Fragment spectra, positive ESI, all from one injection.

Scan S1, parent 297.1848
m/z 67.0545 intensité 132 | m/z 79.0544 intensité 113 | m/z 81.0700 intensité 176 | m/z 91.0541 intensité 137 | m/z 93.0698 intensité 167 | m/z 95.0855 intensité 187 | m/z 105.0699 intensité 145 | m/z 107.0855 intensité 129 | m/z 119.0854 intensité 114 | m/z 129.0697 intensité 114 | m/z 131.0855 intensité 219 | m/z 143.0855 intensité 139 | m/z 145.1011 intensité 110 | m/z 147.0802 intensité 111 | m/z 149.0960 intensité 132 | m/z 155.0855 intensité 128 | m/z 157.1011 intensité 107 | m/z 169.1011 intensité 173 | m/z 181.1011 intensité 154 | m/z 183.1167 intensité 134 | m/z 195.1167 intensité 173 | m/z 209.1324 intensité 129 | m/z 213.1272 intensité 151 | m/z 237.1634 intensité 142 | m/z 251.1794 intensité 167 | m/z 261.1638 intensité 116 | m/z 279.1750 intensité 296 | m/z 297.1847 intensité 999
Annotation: Precursor loses H2O to 279.1750, 2 H2O to 261.1638, CH2O2 to 251.1794, C2H4O2 to 237.1634. Fragments with one fitting formula: 169.1011 C13H13+, 157.1011 C12H13+, 155.0855 C12H11+, 149.0960 C10H13O+, 145.1011 C11H13+, 143.0855 C11H11+, 131.0855 C10H11+, 129.0697 C10H9+, 119.0854 C9H11+, 107.0855 C8H11+, 105.0699 C8H9+, 95.0855 C7H11+, 93.0698 C7H9+, 91.0541 C7H7+, 81.0700 C6H9+, 79.0544 C6H7+, 67.0545 C5H7+. Often a marker: 91.0541 (benzyl or tropylium); isomers are possible. Formula: undetermined. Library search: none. Retention time: 361 s.

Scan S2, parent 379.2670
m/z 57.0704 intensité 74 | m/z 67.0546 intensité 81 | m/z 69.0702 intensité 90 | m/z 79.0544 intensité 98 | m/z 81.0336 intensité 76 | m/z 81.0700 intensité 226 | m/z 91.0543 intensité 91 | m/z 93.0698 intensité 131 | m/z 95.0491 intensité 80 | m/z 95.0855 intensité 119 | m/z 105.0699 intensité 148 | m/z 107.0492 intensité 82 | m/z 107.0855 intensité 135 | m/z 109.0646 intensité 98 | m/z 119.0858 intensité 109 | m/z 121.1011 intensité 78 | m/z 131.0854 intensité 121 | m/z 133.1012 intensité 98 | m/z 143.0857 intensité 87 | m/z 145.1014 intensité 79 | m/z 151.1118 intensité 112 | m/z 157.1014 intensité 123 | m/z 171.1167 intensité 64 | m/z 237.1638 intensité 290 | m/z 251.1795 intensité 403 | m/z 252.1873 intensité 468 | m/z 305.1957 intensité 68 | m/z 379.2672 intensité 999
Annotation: Fragments with one fitting formula: 171.1167 C13H15+, 157.1014 C12H13+, 151.1118 C10H15O+, 145.1014 C11H13+, 143.0857 C11H11+, 133.1012 C10H13+, 131.0854 C10H11+, 121.1011 C9H13+, 119.0858 C9H11+, 109.0646 C7H9O+, 107.0855 C8H11+, 107.0492 C7H7O+, 105.0699 C8H9+, 95.0855 C7H11+, 95.0491 C6H7O+, 93.0698 C7H9+, 91.0543 C7H7+, 81.0700 C6H9+, 81.0336 C5H5O+, 79.0544 C6H7+, 69.0702 C5H9+, 67.0546 C5H7+, 57.0704 C4H9+. Often a marker: 91.0543 (benzyl or tropylium); isomers are possible. Formula: undetermined. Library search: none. Retention time: 320 s.

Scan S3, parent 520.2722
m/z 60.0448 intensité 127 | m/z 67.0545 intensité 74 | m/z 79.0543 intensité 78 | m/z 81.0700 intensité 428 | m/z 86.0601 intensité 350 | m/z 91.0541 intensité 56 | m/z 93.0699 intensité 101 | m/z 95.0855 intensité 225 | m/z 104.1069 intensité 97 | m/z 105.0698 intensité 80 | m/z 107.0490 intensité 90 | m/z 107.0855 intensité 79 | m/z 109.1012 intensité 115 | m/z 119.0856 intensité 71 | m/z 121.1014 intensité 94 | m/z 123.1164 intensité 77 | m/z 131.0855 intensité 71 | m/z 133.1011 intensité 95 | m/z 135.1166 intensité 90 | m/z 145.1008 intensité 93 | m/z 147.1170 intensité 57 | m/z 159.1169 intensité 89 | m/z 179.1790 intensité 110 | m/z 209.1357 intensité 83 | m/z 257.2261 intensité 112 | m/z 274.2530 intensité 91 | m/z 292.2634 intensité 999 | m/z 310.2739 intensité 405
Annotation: Ranked ion formulas (unconfirmed): C28H42NO6S+ (100% of fragment height). Assuming C28H42NO6S+: peaks explained: 310.2739 C19H36NO2+, 292.2634 C19H34NO+, 274.2530 C19H32N+, 257.2261 C19H29+, 209.1357 C13H21S+, 179.1790 C13H23+, 159.1169 C12H15+, 147.1170 C11H15+, 145.1008 C11H13+, 135.1166 C10H15+, 133.1011 C10H13+, 131.0855 C10H11+, 123.1164 C9H15+, 121.1014 C9H13+, 119.0856 C9H11+, 109.1012 C8H13+, 107.0855 C8H11+, 107.0490 C7H7O+, 105.0698 C8H9+, 104.1069 C5H14NO+, 95.0855 C7H11+, 93.0699 C7H9+, 91.0541 C7H7+, 86.0601 C4H8NO+, 81.0700 C6H9+, 79.0543 C6H7+, 67.0545 C5H7+, 60.0448 C2H6NO+. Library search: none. Retention time: 315 s.

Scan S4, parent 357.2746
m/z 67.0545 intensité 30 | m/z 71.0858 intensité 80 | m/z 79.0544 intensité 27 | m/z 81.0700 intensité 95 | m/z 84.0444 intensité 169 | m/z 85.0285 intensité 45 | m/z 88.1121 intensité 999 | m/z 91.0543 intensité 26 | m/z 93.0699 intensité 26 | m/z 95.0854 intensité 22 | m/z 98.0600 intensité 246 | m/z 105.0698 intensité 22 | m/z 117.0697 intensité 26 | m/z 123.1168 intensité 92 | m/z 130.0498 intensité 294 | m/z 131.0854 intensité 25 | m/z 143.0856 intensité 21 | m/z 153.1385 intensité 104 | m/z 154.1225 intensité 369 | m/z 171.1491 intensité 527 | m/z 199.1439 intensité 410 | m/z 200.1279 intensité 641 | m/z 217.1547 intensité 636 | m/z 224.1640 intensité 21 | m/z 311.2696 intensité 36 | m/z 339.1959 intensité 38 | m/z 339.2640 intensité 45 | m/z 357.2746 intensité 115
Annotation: [M+H]+ of C19H36N2O4; a weak lead is Gln-C14:0, CCCCCCCCCCCCCC(=O)NC(CCC(N)=O)C(=O)O or something close to it. Likely class: Carboxylic acids and derivatives. Retention time: 323 s.
Chance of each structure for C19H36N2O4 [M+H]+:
  Gln-C14:0, CCCCCCCCCCCCCC(=O)NC(CCC(N)=O)C(=O)O, p=0.15
  none of these, p=0.85
Assigned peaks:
  357.2746 C19H37N2O4+ precursor
  339.2640 C19H35N2O3+
  217.1547 C10H21N2O3+
  200.1279 C10H18NO3+
  199.1439 C10H19N2O2+
  171.1491 C9H19N2O+
  154.1225 C9H16NO+
  153.1385 C9H17N2+
  130.0498 C5H8NO3+
  123.1168 C9H15+
  98.0600 C5H8NO+
  88.1121 C5H14N+
  85.0285 C4H5O2+
  84.0444 C4H6NO+
  81.0700 C6H9+
  71.0858 C5H11+

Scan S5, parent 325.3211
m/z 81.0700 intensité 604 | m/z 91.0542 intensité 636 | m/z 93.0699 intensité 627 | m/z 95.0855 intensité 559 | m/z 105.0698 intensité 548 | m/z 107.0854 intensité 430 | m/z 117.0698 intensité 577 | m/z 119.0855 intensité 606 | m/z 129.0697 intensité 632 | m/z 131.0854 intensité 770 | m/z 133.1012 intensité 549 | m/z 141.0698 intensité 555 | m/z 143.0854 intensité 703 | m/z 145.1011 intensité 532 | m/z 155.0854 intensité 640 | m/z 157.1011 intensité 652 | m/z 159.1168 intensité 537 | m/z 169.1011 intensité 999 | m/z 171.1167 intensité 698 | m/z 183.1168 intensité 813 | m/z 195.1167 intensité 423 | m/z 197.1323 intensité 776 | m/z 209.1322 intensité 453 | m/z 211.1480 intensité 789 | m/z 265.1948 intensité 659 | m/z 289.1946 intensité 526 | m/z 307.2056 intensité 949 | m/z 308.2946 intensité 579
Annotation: Precursor loses NH3 to 308.2946. Fragments with one fitting formula: 119.0855 C9H11+, 117.0698 C9H9+, 107.0854 C8H11+, 105.0698 C8H9+, 95.0855 C7H11+, 93.0699 C7H9+, 91.0542 C7H7+, 81.0700 C6H9+. Often a marker: 91.0542 (benzyl or tropylium); isomers are possible. Formula: undetermined. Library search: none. Retention time: 353 s.

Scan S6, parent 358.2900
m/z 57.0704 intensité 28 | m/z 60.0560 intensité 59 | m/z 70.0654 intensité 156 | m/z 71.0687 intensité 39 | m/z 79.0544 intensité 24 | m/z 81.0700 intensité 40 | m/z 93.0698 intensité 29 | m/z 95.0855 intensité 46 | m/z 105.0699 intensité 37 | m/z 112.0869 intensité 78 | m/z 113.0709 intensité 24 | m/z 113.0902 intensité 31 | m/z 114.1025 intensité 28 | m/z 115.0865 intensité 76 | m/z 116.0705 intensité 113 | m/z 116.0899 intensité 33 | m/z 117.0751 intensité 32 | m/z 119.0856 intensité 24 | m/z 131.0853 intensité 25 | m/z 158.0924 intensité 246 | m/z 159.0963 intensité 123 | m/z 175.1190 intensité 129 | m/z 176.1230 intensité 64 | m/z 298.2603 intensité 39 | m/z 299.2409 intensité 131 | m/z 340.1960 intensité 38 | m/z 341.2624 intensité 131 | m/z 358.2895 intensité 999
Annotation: Precursor loses NH3 to 341.2624. Fragments with one fitting formula: 158.0924 C6H12N3O2+, 131.0853 C10H11+, 119.0856 C9H11+, 116.0705 C5H10NO2+, 115.0865 C5H11N2O+, 114.1025 C5H12N3+, 113.0709 C5H9N2O+, 112.0869 C5H10N3+, 105.0699 C8H9+, 95.0855 C7H11+, 93.0698 C7H9+, 81.0700 C6H9+, 79.0544 C6H7+, 70.0654 C4H8N+, 57.0704 C4H9+. Often a marker: 70.0654 (proline immonium); isomers are possible. Formula: undetermined. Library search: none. Retention time: 298 s.

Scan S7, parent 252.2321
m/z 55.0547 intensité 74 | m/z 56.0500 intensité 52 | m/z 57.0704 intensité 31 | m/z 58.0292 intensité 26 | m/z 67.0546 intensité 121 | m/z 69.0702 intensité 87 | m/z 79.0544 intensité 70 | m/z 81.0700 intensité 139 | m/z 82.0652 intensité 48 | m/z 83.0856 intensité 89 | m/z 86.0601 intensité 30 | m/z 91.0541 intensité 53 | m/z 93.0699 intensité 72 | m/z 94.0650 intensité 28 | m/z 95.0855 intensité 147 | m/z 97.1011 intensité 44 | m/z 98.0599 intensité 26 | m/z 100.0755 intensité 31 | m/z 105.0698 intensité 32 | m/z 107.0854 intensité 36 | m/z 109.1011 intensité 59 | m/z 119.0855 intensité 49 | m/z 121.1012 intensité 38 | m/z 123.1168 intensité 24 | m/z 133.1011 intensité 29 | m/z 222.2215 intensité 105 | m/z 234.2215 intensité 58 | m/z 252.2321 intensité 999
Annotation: A weak lead: SPB 16:2;O2, C16H31NO2, [M+H-H2O]+. Retention time: 307 s.
Assigned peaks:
  252.2321 C16H30NO+ precursor
  234.2215 C16H28N+
  222.2215 C15H28N+
  133.1011 C10H13+
  123.1168 C9H15+
  121.1012 C9H13+
  119.0855 C9H11+
  109.1011 C8H13+
  107.0854 C8H11+
  105.0698 C8H9+
  100.0755 C5H10NO+
  98.0599 C5H8NO+
  97.1011 C7H13+
  95.0855 C7H11+
  94.0650 C6H8N+
  93.0699 C7H9+
  91.0541 C7H7+
  86.0601 C4H8NO+
  83.0856 C6H11+
  82.0652 C5H8N+
  81.0700 C6H9+
  79.0544 C6H7+
  69.0702 C5H9+
  67.0546 C5H7+
  58.0292 C2H4NO+
  57.0704 C4H9+
  56.0500 C3H6N+
  55.0547 C4H7+

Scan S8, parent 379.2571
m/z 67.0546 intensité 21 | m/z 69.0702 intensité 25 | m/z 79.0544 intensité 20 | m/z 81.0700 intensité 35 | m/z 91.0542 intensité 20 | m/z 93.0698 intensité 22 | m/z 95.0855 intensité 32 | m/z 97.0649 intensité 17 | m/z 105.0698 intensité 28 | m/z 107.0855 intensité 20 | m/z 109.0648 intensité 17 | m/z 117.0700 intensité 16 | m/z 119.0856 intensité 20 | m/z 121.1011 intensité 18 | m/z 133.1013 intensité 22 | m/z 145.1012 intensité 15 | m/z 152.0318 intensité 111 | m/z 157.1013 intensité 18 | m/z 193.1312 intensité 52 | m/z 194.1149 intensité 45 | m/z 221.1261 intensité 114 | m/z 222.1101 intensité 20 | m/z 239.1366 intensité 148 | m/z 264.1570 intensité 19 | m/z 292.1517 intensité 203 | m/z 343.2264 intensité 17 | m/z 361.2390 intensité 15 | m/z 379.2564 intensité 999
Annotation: [M+Na]+ of C19H36N2O4; a weak lead is Gln-C14:0, CCCCCCCCCCCCCC(=O)NC(CCC(N)=O)C(=O)O or something close to it. Another ion of the same compound would help confirm this. Retention time: 326 s.
Assigned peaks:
  379.2564 C19H36N2NaO4+ precursor
  292.1517 C14H23NNaO4+
  264.1570 C13H23NNaO3+
  239.1366 C10H20N2NaO3+
  222.1101 C10H17NNaO3+
  221.1261 C10H18N2NaO2+
  194.1149 C9H17NNaO2+
  193.1312 C9H18N2NaO+
  157.1013 C12H13+
  152.0318 C5H7NNaO3+
  145.1012 C11H13+
  133.1013 C10H13+
  121.1011 C9H13+
  119.0856 C9H11+
  117.0700 C9H9+
  109.0648 C7H9O+
  107.0855 C8H11+
  105.0698 C8H9+
  97.0649 C6H9O+
  95.0855 C7H11+
  93.0698 C7H9+
  91.0542 C7H7+
  81.0700 C6H9+
  79.0544 C6H7+
  69.0702 C5H9+
  67.0546 C5H7+

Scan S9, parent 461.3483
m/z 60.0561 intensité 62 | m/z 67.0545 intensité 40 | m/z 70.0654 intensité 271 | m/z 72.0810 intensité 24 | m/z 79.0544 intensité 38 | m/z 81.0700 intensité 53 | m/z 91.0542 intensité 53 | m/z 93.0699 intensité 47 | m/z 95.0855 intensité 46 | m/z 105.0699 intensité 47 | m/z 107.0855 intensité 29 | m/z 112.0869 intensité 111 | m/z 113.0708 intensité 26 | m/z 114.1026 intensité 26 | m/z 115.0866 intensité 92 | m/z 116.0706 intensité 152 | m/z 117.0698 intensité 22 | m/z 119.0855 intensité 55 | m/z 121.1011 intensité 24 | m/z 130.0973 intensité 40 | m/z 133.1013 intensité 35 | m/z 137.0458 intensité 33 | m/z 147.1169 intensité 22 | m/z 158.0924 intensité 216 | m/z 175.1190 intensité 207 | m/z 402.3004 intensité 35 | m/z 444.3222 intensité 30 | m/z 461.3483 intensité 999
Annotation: Likely the lipid FA 20:4 amide of arginine (C26H44N4O3, [M+H]+). Retention time: 365 s.
Assigned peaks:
  461.3483 C26H45N4O3+ precursor
  444.3222 C26H42N3O3+
  402.3004 C25H40NO3+
  175.1190 C6H15N4O2+
  158.0924 C6H12N3O2+
  147.1169 C11H15+
  137.0458 C5H5N4O+
  133.1013 C10H13+
  130.0973 C5H12N3O+
  121.1011 C9H13+
  119.0855 C9H11+
  117.0698 C9H9+
  116.0706 C5H10NO2+
  115.0866 C5H11N2O+
  114.1026 C5H12N3+
  113.0708 C5H9N2O+
  112.0869 C5H10N3+
  107.0855 C8H11+
  105.0699 C8H9+
  95.0855 C7H11+
  93.0699 C7H9+
  91.0542 C7H7+
  81.0700 C6H9+
  79.0544 C6H7+
  72.0810 C4H10N+
  70.0654 C4H8N+
  67.0545 C5H7+

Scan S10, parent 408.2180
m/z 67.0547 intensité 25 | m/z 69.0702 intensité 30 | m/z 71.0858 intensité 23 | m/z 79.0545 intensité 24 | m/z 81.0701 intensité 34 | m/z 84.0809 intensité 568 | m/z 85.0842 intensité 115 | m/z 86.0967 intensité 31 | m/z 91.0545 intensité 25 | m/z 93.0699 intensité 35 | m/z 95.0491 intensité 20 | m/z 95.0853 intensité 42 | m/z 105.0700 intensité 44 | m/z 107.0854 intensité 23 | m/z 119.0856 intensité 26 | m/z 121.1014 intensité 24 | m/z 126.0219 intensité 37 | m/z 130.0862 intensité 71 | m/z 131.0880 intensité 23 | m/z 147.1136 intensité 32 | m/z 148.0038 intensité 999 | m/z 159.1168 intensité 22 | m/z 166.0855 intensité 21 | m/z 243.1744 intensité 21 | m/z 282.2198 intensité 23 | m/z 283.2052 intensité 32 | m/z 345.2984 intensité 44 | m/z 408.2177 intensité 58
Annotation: Likely the lipid FA 18:3 amide of taurine (C20H35NO4S, [M+Na]+). Retention time: 344 s.
Assigned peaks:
  408.2177 C20H35NNaO4S+ precursor
  130.0862 C6H12NO2+
  105.0700 C8H9+
  95.0853 C7H11+
  84.0809 C5H10N+

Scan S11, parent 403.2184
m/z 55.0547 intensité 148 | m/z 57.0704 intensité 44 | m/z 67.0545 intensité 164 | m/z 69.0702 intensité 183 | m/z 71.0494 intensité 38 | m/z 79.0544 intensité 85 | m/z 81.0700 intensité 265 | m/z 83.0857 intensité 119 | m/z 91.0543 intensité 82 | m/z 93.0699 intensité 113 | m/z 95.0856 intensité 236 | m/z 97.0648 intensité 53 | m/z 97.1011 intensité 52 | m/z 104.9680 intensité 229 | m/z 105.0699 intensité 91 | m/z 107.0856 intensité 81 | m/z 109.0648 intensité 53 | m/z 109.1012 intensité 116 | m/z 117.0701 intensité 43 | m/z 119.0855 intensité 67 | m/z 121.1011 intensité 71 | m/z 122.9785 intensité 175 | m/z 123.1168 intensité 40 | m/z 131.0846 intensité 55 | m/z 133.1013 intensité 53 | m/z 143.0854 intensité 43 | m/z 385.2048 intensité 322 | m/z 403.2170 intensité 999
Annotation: Fragments with one fitting formula: 143.0854 C11H11+, 133.1013 C10H13+, 123.1168 C9H15+, 121.1011 C9H13+, 119.0855 C9H11+, 117.0701 C9H9+, 109.1012 C8H13+, 109.0648 C7H9O+, 107.0856 C8H11+, 105.0699 C8H9+, 97.1011 C7H13+, 97.0648 C6H9O+, 95.0856 C7H11+, 93.0699 C7H9+, 91.0543 C7H7+, 83.0857 C6H11+, 81.0700 C6H9+, 79.0544 C6H7+, 71.0494 C4H7O+, 69.0702 C5H9+, 67.0545 C5H7+, 55.0547 C4H7+. Often a marker: 91.0543 (benzyl or tropylium); isomers are possible. Formula: undetermined. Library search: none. Retention time: 327 s.

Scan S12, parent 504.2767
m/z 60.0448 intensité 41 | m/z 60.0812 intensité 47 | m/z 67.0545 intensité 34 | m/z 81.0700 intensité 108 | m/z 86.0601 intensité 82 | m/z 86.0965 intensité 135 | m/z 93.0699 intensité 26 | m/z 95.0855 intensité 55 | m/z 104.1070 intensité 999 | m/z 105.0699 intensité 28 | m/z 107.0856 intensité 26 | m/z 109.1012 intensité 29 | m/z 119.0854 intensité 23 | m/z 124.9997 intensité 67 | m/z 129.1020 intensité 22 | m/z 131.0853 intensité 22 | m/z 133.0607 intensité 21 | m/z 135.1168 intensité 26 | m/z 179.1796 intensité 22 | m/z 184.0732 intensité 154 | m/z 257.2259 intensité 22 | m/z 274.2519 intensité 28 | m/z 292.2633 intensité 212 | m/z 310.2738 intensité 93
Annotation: Fragments with one fitting formula: 104.1070 C5H14NO+, 95.0855 C7H11+, 86.0965 C5H12N+, 86.0601 C4H8NO+, 81.0700 C6H9+. Often a marker: 104.1070 (choline); isomers are possible. Formula: undetermined. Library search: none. Retention time: 352 s.

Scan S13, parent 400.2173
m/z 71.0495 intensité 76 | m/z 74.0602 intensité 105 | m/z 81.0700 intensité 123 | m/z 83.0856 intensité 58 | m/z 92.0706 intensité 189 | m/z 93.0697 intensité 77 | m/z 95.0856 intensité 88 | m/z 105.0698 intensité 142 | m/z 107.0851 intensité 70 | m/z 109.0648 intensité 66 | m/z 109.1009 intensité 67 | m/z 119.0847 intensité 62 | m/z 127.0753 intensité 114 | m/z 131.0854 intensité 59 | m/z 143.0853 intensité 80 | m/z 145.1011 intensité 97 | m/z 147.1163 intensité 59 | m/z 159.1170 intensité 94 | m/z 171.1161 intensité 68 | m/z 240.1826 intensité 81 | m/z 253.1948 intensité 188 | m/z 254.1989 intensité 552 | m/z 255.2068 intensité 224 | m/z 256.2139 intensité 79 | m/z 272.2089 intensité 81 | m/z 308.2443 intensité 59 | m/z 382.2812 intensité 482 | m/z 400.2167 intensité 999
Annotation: Best ion formula, uncertain: C22H32NaO5+. What was isolated is the M+1 isotope of that ion. Retention time: 325 s.

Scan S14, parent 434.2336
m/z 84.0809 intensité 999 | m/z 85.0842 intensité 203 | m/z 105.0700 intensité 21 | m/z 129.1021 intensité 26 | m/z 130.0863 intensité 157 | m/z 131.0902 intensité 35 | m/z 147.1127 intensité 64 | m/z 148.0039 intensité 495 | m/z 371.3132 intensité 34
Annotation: Best ion formula, uncertain: C22H37NNaO4S+. Retention time: 362 s.
Chance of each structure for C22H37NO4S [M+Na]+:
  O=C(CCCCCCCCCCCCCc1ccccc1)NCCS(=O)(=O)O (in silico), p=0.08
  none of these, p=0.92
Assigned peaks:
  130.0863 C6H12NO2+
  84.0809 C5H10N+

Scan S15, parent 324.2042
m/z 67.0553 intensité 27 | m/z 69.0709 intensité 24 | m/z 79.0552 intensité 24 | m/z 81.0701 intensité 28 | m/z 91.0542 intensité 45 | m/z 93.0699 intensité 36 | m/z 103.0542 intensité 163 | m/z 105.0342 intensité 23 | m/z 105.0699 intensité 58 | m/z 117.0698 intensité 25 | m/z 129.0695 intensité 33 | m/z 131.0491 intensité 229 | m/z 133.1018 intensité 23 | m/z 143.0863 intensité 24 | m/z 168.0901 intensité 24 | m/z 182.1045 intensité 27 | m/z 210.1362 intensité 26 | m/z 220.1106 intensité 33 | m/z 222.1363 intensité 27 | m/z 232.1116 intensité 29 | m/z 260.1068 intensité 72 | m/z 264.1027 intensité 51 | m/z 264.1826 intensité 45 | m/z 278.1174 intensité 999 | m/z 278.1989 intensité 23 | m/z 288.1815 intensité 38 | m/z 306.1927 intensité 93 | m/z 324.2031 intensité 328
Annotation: Fragments with one fitting formula: 105.0699 C8H9+, 103.0542 C8H7+. Formula: undetermined. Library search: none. Retention time: 295 s.

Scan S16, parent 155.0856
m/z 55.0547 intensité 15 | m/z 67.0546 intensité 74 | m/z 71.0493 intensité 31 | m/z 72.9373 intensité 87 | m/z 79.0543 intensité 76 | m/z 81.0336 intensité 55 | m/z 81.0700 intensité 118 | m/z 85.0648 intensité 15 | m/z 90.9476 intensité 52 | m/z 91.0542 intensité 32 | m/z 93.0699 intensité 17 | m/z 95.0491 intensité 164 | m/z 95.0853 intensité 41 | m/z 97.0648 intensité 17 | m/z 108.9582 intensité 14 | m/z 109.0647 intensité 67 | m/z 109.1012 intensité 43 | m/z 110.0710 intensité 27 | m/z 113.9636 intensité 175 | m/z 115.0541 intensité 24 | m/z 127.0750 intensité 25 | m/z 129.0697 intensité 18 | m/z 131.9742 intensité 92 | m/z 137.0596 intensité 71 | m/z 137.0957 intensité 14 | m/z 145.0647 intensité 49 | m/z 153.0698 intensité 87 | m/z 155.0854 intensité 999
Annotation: The ion is C12H11+. Possibly formed in the source. Retention time: 295 s.

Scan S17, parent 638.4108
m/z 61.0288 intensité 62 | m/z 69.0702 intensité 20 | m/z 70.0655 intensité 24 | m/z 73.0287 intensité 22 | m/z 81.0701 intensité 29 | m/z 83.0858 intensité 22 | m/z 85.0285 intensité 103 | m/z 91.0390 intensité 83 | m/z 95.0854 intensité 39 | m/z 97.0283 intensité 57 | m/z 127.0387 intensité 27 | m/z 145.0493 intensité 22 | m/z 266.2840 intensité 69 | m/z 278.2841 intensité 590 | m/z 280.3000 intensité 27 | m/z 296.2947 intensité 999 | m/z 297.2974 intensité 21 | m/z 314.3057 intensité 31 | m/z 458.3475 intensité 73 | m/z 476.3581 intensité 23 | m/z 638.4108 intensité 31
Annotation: Best ion formula, uncertain: C31H60NO12+. Retention time: 324 s.
Assigned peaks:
  638.4108 C31H60NO12+ precursor
  458.3475 C25H48NO6+
  296.2947 C19H38NO+
  278.2841 C19H36N+
  266.2840 C18H36N+
  97.0283 C5H5O2+
  91.0390 C3H7O3+
  85.0285 C4H5O2+
  61.0288 C2H5O2+

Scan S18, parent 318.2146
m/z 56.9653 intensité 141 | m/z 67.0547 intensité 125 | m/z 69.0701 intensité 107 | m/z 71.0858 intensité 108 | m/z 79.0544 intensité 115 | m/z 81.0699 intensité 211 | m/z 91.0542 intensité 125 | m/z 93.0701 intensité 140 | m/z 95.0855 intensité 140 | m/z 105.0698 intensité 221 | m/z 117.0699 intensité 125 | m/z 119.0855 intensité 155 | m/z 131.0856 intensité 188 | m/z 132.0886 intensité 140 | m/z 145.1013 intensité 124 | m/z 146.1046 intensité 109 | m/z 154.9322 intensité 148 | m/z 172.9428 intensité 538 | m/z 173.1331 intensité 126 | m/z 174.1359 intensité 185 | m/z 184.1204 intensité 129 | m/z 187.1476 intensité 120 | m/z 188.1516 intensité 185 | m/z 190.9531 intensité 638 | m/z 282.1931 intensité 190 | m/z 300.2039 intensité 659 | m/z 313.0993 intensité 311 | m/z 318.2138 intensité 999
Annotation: The ion is C20H29O3+. What was isolated is the M+1 isotope of that ion. Retention time: 311 s.

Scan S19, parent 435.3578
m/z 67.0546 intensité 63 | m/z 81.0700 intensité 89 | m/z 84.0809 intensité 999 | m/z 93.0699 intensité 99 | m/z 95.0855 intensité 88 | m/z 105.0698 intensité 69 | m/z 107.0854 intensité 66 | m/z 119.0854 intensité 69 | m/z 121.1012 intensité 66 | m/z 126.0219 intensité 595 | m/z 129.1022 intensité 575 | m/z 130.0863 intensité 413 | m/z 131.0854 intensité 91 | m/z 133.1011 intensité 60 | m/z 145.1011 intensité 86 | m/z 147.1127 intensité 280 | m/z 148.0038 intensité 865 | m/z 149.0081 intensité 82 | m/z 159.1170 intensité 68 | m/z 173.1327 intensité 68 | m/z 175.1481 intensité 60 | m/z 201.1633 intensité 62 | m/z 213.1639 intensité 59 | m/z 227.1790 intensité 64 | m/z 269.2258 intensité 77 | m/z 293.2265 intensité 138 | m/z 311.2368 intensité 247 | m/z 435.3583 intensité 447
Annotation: A weak lead: FA 20:3 amide of lysine, C26H46N2O3, [M+H]+. Retention time: 370 s.
Assigned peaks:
  435.3583 C26H47N2O3+ precursor
  227.1790 C17H23+
  213.1639 C16H21+
  201.1633 C15H21+
  175.1481 C13H19+
  173.1327 C13H17+
  159.1170 C12H15+
  147.1127 C6H15N2O2+
  145.1011 C11H13+
  133.1011 C10H13+
  131.0854 C10H11+
  130.0863 C6H12NO2+
  129.1022 C6H13N2O+
  121.1012 C9H13+
  119.0854 C9H11+
  107.0854 C8H11+
  105.0698 C8H9+
  95.0855 C7H11+
  93.0699 C7H9+
  84.0809 C5H10N+
  81.0700 C6H9+
  67.0546 C5H7+

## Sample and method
Source given for the study: environmental samples
Mass spectrometer: Q Exactive
Method: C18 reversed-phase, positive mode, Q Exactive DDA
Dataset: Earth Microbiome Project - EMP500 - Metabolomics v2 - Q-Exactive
